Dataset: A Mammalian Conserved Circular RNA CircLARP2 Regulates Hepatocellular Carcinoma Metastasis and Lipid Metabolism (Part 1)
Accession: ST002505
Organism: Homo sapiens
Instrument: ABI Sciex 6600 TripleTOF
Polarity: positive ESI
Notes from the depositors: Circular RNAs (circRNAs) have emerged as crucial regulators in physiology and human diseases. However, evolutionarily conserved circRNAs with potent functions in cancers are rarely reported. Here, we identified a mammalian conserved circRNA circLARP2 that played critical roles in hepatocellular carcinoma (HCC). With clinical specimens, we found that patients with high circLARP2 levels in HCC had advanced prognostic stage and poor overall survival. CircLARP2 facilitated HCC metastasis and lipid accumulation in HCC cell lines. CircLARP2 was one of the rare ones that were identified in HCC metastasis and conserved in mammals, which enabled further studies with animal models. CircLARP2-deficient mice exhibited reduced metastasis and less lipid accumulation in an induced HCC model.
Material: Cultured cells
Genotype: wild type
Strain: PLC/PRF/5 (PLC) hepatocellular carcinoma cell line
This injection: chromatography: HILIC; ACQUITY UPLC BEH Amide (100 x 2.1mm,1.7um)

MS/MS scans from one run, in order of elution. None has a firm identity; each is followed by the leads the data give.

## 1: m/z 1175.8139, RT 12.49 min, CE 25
strong (>30%): 186.0756 [C8H12NO4+] 204.0863 [C8H14NO5+] 262.2523 [C18H32N+] 264.2678 630.6165
medium (5-30%): 126.0550 [C6H8NO2+] 138.0544 [C7H8NO2+] 144.0652 [C6H10NO3+] 168.0645 184.0730 250.2527 [C17H32N+] 280.2632 [C18H34NO+] 366.1376 600.6080 612.6096 792.6644 954.7215 1157.7896
weak (<5%): 146.9810 252.2681 282.2776 368.3868 431.3935 614.6257 630.4966 737.5418
-> [M+H]+ of C62H114N2O18; a weak lead is GA2 d18:1/24:1, CCCCCCCCC=CCCCCCCCCCCCCCC(=O)NC(COC1OC(CO)C(OC2OC(CO)C(OC3OC(CO)C(O)C(O)C3NC(C)=O)C(O)C2O)C(O)C1O)C(O)C=CCCCCCCCCCCCCC or something close to it. Class: Sphingolipids. (p = 0.52).
Structure candidates for C62H114N2O18 [M+H]+, most likely first: GA2 d18:1/24:1, CCCCCCCCC=CCCCCCCCCCCCCCC(=O)NC(COC1OC(CO)C(OC2OC(CO)C(OC3OC(CO)C(O)C(O)C3NC(C)=O)C(O)C2O)C(O)C1O)C(O)C=CCCCCCCCCCCCCC (0.10); CCCCCCCCC=CCCCCCCCCCCCCCC(=O)NC(COC1OC(CO)C(OC2OC(CO)C(O)C(OC3OC(CO)C(O)C(O)C3NC(C)=O)C2O)C(O)C1O)C(O)C=CCCCCCCCCCCCCC (0.09); none of these (0.81)

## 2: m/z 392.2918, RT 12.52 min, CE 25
strong (>30%): 294.3149 [C20H40N+ loss of H3PO4] 392.2914 [precursor]
weak (<5%): 149.0231
-> Ion formula probably C20H43NO4P+. Possibly formed in the source. (p = 0.82)

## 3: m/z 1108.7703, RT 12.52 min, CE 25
strong (>30%): 264.2680 [C18H34N+] 604.6017
medium (5-30%): 236.2367 [C16H30N+] 252.2682 [C17H34N+] 282.2785 [C18H36NO+] 586.5910 928.7084 [C52H98NO12+] 1090.7592 [C58H108NO17+ loss of H2O]
weak (<5%): 340.3579 574.5929 588.6058 766.6541 [C46H88NO7+]
-> Ion C58H110NO18+, likely [M+H]+ of C58H109NO18; structure open. Class: Sphingolipids. (p = 0.99).
Structure candidates for C58H109NO18 [M+H]+, most likely first: CCCCCCCCCCCCCC=CC(O)C(COC1OC(CO)C(OC2OC(CO)C(OC3OC(CO)C(O)C(O)C3O)C(O)C2O)C(O)C1O)NC(=O)CCCCCCCCCCCCCCCCCCCCC (0.29); CCCCCCCCCCCCCC=CC(O)C(COC1OC(COC2OC(CO)C(OC3OC(CO)C(O)C(O)C3O)C(O)C2O)C(O)C(O)C1O)NC(=O)CCCCCCCCCCCCCCCCCCCCC (0.10); iGb3Cer d18:1/22:0, CCCCCCCCCCCCCC=CC(O)C(COC1OC(CO)C(OC2OC(CO)C(O)C(OC3OC(CO)C(O)C(O)C3O)C2O)C(O)C1O)NC(=O)CCCCCCCCCCCCCCCCCCCCC (0.06); none of these (0.55)

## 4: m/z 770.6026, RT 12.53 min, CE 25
strong (>30%): 184.0730 711.5286 [C39H77NaO7P+ loss of C3H9N] 770.6062 [precursor]
medium (5-30%): 85.1016 [C6H13+] 86.0968 [C5H12N+] 146.9815 [C2H5NaO4P+] 565.5543 [C37H73O3+] 587.5365 [C37H72NaO3+]
weak (<5%): 99.1171 629.5485
-> Ion formula probably C42H86NNaO7P+. Class: Glycerophospholipids. (p = 0.81)

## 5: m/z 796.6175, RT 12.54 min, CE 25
strong (>30%): 146.9815 [C2H5NaO4P+] 737.5442 [C41H79NaO7P+ loss of C3H9N] 796.6171 [precursor]
medium (5-30%): 85.1016 [C6H13+] 86.0968 [C5H12N+] 184.0730 250.2524 [C17H32N+] 264.2681 [C18H34N+] 591.5701 613.5514 616.6027
weak (<5%): 99.1169 252.2681 282.2787 598.5878 778.6561
-> Ion formula probably C44H88NNaO7P+. Class: Glycerophospholipids. (p = 0.76)

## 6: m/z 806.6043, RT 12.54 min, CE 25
strong (>30%): 184.0730 [C5H15NO4P+] 415.3198 [C27H43O3+]
medium (5-30%): 81.0703 [C6H9+] 86.0968 [C5H12N+] 93.0702 [C7H9+] 95.0859 [C7H11+] 119.0855 [C9H11+] 121.1013 [C9H13+] 294.3164 [C20H40N+] 361.2730 [C23H37O3+] 387.2887 [C25H39O3+] 392.2916 [C20H43NO4P+] 446.3376 665.5842
weak (<5%): 79.0547 83.0858 85.1015 91.0545 [C7H7+] 97.1014 102.1274 105.0700 [C8H9+] 107.0855 [C8H11+] 109.1015 117.0697 123.1167 131.0855 133.1009 135.1170 [C10H15+] 145.1008 146.9816 147.1165 203.1793 307.2994 420.3238 623.4982 747.5103
-> Ion formula probably C47H85NO7P+. (p = 0.69)

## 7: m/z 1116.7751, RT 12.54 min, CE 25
strong (>30%): 262.2523 [C18H32N+] 264.2680 [C18H34N+]
medium (5-30%): 250.2524 [C17H32N+] 280.2629 [C18H34NO+] 282.2789 [C18H36NO+] 612.6061 614.6228 [C42H80NO+] 630.6170 [C42H80NO2+] 1116.7744 [precursor]
weak (<5%): 85.0287 91.0393 97.0286 127.0389 145.0493 252.2682 [C17H34N+] 368.3881 600.6064 792.6666 954.7227
-> Ion C60H110NO17+, likely [M+H-H2O]+ of C60H111NO18; structure open. Class: Sphingolipids. This scan alone may not settle the call. (p = 0.75)

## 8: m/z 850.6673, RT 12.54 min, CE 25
strong (>30%): 184.0729 [C5H15NO4P+] 850.6717 [precursor]
weak (<5%): 86.0968
-> Likely the lipid PC O-42:5 (C50H92NO7P, [M+H]+). (p = 0.89)

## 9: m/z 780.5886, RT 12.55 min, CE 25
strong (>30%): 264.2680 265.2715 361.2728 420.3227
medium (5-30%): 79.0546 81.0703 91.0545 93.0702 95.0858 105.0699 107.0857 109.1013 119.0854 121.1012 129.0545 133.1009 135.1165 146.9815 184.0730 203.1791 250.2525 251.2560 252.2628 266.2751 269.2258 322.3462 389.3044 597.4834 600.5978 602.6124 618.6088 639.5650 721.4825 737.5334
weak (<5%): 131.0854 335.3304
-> The ion is C45H83NO7P+.

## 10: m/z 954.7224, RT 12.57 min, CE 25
strong (>30%): 264.2679 [C18H34N+]
medium (5-30%): 252.2681 [C17H34N+] 262.2524 [C18H32N+] 282.2787 [C18H36NO+] 612.6063 614.6224 [C42H80NO+] 630.6172 [C42H80NO2+] 954.7221 [precursor]
weak (<5%): 250.2526 600.6066
-> A weak lead: Hex2Cer 42:2;O2, C54H101NO13, [M+H-H2O]+. (p = 0.65)

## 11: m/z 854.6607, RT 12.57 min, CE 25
strong (>30%): 184.0729 [C5H15NO4P+]
medium (5-30%): 854.6689 [precursor]
weak (<5%): 86.0968
-> Ion formula probably C49H93NO8P+. (p = 0.85)

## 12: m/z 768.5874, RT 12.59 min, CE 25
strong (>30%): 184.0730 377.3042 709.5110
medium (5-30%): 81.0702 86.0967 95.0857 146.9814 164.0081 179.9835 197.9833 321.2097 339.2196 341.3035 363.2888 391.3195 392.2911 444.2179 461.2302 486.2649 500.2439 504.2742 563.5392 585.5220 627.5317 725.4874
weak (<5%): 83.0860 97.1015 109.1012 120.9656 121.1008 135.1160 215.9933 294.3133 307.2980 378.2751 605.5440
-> Fragments with one fitting formula: 95.0857 C7H11+, 86.0967 C5H12N+, 81.0702 C6H9+.

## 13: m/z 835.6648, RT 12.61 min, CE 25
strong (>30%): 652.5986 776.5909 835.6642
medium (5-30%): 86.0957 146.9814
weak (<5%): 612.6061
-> The ion is C47H93N2NaO6P+.

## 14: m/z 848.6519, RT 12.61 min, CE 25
strong (>30%): 184.0728 [C5H15NO4P+]
medium (5-30%): 86.0968 [C5H12N+] 789.5754 848.6509 [precursor]
weak (<5%): 146.9814
-> Ion C50H91NO7P+, likely [M+H]+ of C50H90NO7P; structure open. (p = 0.85)

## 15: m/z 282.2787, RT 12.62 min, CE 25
strong (>30%): 282.2784 [precursor]
weak (<5%): 81.0703 [C6H9+] 83.0860 [C6H11+] 85.1012 [C6H13+] 86.0602 [C4H8NO+] 89.0599 93.0700 [C7H9+] 95.0858 [C7H11+] 97.0649 [C6H9O+] 97.1015 [C7H13+] 100.0756 [C5H10NO+] 107.0856 [C8H11+] 109.1013 [C8H13+] 111.0803 [C7H11O+] 111.1168 [C8H15+] 114.0911 [C6H12NO+] 121.1012 [C9H13+] 123.1167 [C9H15+] 125.0960 [C8H13O+] 125.1321 [C9H17+] 128.1067 [C7H14NO+] 135.1167 [C10H15+] 137.1323 [C10H17+] 139.1115 [C9H15O+] 142.1223 [C8H16NO+] 149.1322 [C11H17+] 151.1479 [C11H19+] 153.1265 156.1380 [C9H18NO+] 163.1475 177.1633 191.1787 247.2419 [C18H31+ loss of H2O + NH3] 252.2679 [C17H34N+ loss of CH2O] 264.2673 265.2516
-> A weak lead: FA 18:1 amide, C18H35NO, [M+H]+. (p = 0.63)
